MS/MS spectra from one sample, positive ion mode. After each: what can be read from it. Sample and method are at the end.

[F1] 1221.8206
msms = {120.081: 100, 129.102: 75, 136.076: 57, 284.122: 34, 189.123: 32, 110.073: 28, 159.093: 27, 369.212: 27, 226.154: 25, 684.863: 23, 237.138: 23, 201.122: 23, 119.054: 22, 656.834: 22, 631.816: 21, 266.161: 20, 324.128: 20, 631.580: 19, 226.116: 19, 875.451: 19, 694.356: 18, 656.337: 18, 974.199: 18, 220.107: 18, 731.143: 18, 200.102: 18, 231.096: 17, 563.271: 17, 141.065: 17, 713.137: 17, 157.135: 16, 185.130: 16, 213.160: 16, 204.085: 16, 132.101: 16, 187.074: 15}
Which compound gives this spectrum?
Low-mass fragments fit 136.076 C8H10NO+. Possible markers: 136.076 (tyrosine immonium). Elutes at 6.9 min.

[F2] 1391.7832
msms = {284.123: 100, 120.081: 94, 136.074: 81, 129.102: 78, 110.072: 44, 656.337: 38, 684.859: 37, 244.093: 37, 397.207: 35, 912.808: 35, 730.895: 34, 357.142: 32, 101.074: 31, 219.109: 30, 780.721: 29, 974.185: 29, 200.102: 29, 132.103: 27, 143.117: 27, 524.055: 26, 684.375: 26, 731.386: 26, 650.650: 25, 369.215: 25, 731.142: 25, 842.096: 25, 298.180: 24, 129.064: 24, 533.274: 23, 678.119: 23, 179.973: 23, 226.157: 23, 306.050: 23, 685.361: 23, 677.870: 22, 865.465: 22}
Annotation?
Low-mass fragments fit 132.103 C6H14NO2+. Elutes at 6.9 min.

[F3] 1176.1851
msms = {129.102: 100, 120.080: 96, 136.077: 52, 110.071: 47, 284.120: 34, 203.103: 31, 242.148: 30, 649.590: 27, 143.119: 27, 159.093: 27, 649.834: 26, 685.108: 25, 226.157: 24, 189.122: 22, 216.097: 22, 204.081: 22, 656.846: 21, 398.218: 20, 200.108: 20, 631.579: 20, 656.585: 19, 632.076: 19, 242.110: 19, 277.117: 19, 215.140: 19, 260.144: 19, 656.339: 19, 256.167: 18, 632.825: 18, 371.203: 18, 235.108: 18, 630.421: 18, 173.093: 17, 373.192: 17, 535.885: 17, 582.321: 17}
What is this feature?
Low-mass fragments fit 143.119 C7H15N2O+. Elutes at 6.9 min.

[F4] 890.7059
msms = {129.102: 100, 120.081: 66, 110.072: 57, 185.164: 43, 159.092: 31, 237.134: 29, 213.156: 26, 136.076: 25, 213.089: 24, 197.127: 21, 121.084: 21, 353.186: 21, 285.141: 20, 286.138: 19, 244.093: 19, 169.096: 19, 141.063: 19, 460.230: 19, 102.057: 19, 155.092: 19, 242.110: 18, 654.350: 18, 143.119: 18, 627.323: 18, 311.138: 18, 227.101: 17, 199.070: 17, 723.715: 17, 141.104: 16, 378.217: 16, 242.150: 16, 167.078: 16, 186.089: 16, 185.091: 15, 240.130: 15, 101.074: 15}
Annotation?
Low-mass fragments fit 136.076 C8H10NO+. Possible markers: 136.076 (tyrosine immonium). Elutes at 6.9 min.

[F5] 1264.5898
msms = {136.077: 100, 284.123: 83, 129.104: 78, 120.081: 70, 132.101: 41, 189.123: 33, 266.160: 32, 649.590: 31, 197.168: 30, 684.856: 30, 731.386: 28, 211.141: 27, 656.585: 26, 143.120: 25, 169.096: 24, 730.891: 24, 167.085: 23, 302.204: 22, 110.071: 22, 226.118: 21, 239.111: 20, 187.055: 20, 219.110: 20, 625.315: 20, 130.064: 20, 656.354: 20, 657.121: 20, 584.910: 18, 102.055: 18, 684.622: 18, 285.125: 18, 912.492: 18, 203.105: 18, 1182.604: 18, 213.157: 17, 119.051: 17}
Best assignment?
Low-mass fragments fit 102.055 C4H8NO2+. Elutes at 6.9 min.

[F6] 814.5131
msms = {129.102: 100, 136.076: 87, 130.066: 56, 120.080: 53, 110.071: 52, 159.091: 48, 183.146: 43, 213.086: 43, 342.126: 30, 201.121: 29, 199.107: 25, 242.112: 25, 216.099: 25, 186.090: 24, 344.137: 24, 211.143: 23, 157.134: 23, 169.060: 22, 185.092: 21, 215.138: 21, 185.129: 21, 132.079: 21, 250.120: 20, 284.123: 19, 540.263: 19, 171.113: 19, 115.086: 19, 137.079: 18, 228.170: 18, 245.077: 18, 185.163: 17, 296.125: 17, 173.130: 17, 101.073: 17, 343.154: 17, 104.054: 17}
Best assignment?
Low-mass fragments fit 157.134 C8H17N2O+, 130.066 C9H8N+, 115.086 C5H11N2O+. Possible markers: 130.066 (indole methylene). Elutes at 6.9 min.

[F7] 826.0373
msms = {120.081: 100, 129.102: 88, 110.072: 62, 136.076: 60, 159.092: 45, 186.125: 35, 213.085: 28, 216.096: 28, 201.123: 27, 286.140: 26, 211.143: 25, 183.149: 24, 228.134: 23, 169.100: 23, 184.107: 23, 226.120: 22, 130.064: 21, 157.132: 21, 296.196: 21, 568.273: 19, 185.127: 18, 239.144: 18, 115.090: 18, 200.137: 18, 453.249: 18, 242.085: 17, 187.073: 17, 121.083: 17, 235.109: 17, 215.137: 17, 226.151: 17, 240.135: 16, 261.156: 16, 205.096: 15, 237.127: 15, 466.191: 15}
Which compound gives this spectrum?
No annotation. Elutes at 6.9 min.

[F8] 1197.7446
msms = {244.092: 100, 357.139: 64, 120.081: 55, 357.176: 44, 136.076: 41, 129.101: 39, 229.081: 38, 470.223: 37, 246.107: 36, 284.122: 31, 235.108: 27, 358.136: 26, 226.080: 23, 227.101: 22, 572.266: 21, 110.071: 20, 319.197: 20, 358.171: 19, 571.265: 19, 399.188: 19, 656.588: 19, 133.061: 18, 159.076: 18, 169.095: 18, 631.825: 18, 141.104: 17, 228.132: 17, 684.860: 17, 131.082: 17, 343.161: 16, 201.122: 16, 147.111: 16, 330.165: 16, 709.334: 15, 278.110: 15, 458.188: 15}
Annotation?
Low-mass fragments fit 136.076 C8H10NO+. Possible markers: 136.076 (tyrosine immonium). Elutes at 6.9 min.

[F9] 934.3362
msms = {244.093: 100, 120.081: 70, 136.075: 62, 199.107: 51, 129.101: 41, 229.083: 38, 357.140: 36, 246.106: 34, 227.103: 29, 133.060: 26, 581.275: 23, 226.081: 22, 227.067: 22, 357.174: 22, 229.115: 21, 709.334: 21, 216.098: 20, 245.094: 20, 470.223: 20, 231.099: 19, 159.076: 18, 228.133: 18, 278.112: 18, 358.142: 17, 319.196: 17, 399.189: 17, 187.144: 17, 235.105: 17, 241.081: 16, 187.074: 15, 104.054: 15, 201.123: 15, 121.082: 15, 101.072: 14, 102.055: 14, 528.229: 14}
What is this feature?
Low-mass fragments fit 102.055 C4H8NO2+. Elutes at 7.0 min.

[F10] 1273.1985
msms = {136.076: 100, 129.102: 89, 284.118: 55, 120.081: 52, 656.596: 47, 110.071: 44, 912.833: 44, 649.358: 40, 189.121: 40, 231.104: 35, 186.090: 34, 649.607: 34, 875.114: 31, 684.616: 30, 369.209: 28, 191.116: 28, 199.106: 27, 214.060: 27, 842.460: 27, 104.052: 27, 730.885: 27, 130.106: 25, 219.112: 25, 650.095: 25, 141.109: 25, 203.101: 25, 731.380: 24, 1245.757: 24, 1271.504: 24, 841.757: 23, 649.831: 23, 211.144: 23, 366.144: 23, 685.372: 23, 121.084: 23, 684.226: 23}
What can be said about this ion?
Unassigned. Elutes at 7.0 min.

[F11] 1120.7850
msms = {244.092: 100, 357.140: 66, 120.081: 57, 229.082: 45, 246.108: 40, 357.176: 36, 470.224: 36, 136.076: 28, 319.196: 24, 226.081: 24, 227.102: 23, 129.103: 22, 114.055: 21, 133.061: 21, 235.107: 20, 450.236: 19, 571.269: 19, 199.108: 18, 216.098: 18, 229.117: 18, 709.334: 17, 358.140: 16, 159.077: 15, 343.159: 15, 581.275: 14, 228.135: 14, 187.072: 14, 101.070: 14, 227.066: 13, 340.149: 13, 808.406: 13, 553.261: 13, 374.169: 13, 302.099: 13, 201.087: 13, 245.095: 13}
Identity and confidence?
Low-mass fragments fit 114.055 C5H8NO2+, 101.070 C4H9N2O+. Elutes at 7.0 min.

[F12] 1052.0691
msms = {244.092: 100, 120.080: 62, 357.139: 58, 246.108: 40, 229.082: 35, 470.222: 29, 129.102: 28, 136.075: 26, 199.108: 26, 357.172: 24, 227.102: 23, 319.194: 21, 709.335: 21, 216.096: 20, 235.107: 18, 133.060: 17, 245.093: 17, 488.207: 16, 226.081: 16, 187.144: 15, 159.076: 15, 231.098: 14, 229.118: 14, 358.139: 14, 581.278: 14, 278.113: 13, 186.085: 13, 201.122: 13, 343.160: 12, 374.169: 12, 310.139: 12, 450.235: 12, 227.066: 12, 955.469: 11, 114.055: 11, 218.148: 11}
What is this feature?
Low-mass fragments fit 114.055 C5H8NO2+. Elutes at 7.0 min.

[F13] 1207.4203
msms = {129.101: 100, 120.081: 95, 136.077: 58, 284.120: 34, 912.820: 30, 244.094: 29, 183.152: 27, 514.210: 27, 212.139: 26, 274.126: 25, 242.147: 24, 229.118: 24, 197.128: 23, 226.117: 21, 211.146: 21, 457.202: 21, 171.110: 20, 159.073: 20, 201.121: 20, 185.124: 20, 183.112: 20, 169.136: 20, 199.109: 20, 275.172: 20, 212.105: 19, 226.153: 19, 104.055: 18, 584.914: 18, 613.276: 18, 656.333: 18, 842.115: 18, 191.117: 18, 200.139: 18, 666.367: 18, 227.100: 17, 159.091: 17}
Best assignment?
Low-mass fragments fit 159.091 C10H11N2+. Possible markers: 159.091 (tryptophan immonium). Elutes at 7.1 min.

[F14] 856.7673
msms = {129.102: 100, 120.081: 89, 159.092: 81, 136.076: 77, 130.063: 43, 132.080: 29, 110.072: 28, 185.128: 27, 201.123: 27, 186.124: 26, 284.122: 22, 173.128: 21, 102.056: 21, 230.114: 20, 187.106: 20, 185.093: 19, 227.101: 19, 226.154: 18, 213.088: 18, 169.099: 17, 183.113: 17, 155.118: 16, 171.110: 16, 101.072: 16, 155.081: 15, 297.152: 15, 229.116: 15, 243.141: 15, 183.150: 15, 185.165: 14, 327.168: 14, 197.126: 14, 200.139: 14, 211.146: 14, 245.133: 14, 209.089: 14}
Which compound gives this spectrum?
Low-mass fragments fit 136.076 C8H10NO+, 102.056 C4H8NO2+, 101.072 C4H9N2O+. Possible markers: 136.076 (tyrosine immonium). Elutes at 7.1 min.

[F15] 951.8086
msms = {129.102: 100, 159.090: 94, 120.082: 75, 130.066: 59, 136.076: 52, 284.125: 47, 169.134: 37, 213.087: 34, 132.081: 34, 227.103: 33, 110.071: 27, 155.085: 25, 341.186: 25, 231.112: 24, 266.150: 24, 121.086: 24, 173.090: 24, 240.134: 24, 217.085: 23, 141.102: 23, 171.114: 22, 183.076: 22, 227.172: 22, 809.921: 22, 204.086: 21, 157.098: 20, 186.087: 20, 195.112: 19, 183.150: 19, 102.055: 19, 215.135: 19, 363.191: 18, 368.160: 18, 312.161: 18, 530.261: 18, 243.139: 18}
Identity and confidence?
Low-mass fragments fit 155.085 C12H11+, 132.081 C9H10N+, 130.066 C9H8N+, 102.055 C4H8NO2+. Possible markers: 130.066 (indole methylene). Elutes at 7.1 min.

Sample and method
Organism or sample type: Homo sapiens
Instrument: maXis
Preparation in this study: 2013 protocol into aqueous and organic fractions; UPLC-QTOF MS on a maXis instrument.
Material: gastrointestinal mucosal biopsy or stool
Method: aqueous extract, maXis
Dataset: Human dataset
Accession: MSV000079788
